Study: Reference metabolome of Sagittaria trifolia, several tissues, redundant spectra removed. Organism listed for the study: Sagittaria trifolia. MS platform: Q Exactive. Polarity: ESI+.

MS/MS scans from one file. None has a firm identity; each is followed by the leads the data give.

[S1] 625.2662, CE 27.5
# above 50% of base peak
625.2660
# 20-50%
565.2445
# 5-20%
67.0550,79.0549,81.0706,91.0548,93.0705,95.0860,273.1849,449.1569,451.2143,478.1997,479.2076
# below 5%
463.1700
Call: Losses from the precursor: C2H4O2 to 565.2445, C6H10O4 to 479.2076. Low-mass fragments fit 95.0860 C7H11+, 93.0705 C7H9+, 91.0548 C7H7+. No confident formula. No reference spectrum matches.

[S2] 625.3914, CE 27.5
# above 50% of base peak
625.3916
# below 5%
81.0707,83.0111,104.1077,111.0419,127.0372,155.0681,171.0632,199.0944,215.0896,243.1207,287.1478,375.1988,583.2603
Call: Low-mass fragments fit 104.1077 C5H14NO+. No confident formula. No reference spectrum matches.

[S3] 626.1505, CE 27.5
# above 50% of base peak
163.0390 [C9H7O3+],279.0649 [C17H11O4+],314.1020 [C17H16NO5+]
# 20-50%
135.0441 [C8H7O2+],205.0648 [C15H9O+],223.0752 [C15H11O2+],251.0701 [C16H11O3+],297.0754 [C17H13O5+],464.1187 [C21H22NO11+]
# 5-20%
123.0443 [C7H7O2+],145.0285 [C9H5O2+],233.0594 [C16H9O2+],269.0804 [C16H13O4+],296.0918 [C17H14NO4+]
Call: Ion C30H28NO14+, likely [M+H]+ of C30H27NO14; structure open. Confidence 0.81.

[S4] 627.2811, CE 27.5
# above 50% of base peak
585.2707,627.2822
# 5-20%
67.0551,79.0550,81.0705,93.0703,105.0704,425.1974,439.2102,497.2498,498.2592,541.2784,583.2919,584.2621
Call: Losses from the precursor: C2H2O to 585.2707, CO2 to 583.2919. Low-mass fragments fit 105.0704 C8H9+, 93.0703 C7H9+, 81.0705 C6H9+. No confident formula. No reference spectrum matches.

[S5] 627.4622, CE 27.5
# above 50% of base peak
55.0551 [C4H7+],67.0551 [C5H7+],79.0549 [C6H7+],81.0706 [C6H9+],91.0548 [C7H7+],93.0705 [C7H9+],95.0498 [C6H7O+],95.0861 [C7H11+],107.0861 [C8H11+],223.1330 [C13H19O3+],275.2007 [C18H27O2+],627.4633 [C39H63O6+ (precursor)]
# 20-50%
105.0704 [C8H9+],121.1015 [C9H13+]
Call: Tentative composition C39H63O6+.

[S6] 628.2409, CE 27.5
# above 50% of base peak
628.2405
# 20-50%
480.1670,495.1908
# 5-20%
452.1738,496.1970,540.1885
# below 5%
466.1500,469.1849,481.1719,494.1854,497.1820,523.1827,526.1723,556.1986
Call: No confident formula. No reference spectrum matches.

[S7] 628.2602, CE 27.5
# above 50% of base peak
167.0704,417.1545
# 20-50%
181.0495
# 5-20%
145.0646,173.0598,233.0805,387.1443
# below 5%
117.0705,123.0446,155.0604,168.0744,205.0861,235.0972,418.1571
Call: Ranked ion formulas (unconfirmed): C29H42NO14+ 0.80. If right, neutral C29H38O14, [M+NH4]+. Under C29H42NO14+: peaks explained: 417.1545 C22H25O8+, 387.1443 C21H23O7+, 233.0805 C13H13O4+, 181.0495 C9H9O4+, 173.0598 C11H9O2+, 167.0704 C9H11O3+, 145.0646 C10H9O+, 123.0446 C7H7O2+, 117.0705 C9H9+. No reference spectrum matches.

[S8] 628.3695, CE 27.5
# above 50% of base peak
81.0706 [C6H9+],95.0861 [C7H11+],107.0860 [C8H11+],283.2423 [C21H31+],309.2577 [C23H33+],327.2684 [C23H35O+]
# 20-50%
93.0705 [C7H9+],105.0703 [C8H9+],109.1016 [C8H13+],119.0859 [C9H11+],121.1015 [C9H13+],133.1014 [C10H13+],135.1171 [C10H15+],147.1169 [C11H15+]
Call: Tentative composition C32H54NO11+. Confidence 0.83.
